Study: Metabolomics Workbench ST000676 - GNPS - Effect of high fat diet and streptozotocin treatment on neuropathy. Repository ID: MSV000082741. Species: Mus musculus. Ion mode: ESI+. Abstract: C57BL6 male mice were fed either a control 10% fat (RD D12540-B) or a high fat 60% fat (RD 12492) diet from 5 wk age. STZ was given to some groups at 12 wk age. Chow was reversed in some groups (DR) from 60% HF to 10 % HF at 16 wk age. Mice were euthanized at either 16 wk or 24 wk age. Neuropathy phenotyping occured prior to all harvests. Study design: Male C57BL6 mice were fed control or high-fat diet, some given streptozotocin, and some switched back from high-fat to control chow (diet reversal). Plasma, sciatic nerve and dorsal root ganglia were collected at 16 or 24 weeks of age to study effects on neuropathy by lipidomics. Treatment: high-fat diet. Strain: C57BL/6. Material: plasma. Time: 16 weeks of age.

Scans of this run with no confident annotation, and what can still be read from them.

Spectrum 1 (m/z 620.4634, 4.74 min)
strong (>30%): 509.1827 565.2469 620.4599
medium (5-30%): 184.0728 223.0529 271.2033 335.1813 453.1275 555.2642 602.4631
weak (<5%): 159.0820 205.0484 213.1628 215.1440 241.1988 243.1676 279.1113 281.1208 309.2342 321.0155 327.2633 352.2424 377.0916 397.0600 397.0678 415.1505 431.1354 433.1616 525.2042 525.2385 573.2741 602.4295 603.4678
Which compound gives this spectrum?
Best ion formula, uncertain: C33H67NO7P+. This scan alone may not settle the call.

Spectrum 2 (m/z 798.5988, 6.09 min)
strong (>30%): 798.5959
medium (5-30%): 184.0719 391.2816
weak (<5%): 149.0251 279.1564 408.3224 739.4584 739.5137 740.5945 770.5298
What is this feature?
Best ion formula, uncertain: C45H85NO8P+.
Fragment ions: 184.0719 = C5H15NO4P+; 391.2816 = C24H39O4+; 408.3224 = C21H47NO4P+; 798.5959 = C45H85NO8P+ (precursor)

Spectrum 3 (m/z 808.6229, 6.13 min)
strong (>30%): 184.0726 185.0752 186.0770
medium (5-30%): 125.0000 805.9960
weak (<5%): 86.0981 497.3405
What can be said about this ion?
Best ion formula, uncertain: C47H87NO7P+.

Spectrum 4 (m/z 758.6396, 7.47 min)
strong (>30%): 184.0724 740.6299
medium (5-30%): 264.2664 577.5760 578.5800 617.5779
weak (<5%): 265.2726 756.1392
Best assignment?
Precursor loses H2O to 740.6299, C6H12O6 to 578.5800. No confident formula. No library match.

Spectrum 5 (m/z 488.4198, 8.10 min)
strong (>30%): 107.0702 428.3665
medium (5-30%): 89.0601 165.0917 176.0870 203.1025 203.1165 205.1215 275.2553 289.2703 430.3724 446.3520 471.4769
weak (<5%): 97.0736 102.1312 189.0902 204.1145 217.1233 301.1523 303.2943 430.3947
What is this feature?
Low-mass fragments fit 107.0702 C4H11O3+, 89.0601 C4H9O2+. No confident formula. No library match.

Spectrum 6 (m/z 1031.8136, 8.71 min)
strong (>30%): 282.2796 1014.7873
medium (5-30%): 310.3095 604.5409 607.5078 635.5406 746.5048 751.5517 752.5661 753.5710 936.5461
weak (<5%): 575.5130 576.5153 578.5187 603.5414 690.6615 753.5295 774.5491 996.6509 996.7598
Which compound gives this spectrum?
Best ion formula, uncertain: C59H113N2NaO8P+. This ion alone may not settle the call.
Fragment ions: 282.2796 = C18H36NO+; 310.3095 = C20H40NO+; 746.5048 = C41H74NNaO7P+; 1014.7873 = C59H110NNaO8P+ loss of NH3

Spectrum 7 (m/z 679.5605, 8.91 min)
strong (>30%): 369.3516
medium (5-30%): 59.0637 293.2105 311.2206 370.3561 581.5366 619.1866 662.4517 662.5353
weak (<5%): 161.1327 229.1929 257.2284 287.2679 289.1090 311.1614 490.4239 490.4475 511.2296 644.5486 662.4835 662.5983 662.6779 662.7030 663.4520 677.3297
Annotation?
Best ion formula, uncertain: C45H75O4+. This ion alone may not settle the call.
Fragment ions: 293.2105 = C18H29O3+; 311.2206 = C18H31O4+; 369.3516 = C27H45+

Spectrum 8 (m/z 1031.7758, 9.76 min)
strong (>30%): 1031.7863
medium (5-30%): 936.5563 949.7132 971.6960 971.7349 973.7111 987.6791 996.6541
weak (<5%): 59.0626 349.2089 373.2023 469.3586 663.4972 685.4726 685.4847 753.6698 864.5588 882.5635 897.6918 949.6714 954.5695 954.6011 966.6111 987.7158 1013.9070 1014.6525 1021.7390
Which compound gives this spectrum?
Best ion formula, uncertain: C67H103N2O6+. This ion alone may not settle the call.
Fragment ions: 663.4972 = C43H67O5+; 685.4726 = C47H61N2O2+; 685.4847 = C45H65O5+; 971.6960 = C64H93NO6+•; 971.7349 = C65H97NO5+•; 973.7111 = C64H95NO6+•; 987.7158 = C64H95N2O6+ loss of C3H8; 1031.7863 = C67H103N2O6+ (precursor)

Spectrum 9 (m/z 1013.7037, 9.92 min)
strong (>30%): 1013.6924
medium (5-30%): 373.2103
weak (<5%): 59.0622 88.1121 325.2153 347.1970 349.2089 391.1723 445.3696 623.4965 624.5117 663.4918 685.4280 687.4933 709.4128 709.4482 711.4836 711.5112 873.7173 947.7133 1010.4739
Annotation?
Best ion formula, uncertain: C65H98KO6+. This ion alone may not settle the call.

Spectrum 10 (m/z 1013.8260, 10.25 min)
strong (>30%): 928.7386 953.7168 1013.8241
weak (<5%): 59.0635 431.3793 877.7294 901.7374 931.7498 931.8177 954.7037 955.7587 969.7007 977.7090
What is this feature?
Best ion formula, uncertain: C65H109N2O6+. This ion alone may not settle the call.
Fragment ions: 928.7386 = C60H98NO6+ loss of C5H11N; 931.8177 = C61H107N2O4+ loss of C4H2O2; 1013.8241 = C65H109N2O6+ (precursor)

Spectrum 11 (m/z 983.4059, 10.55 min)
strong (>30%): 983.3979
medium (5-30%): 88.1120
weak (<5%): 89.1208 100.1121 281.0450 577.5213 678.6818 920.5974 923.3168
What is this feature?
Low-mass fragments fit 100.1121 C6H14N+, 88.1120 C5H14N+. No confident formula. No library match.
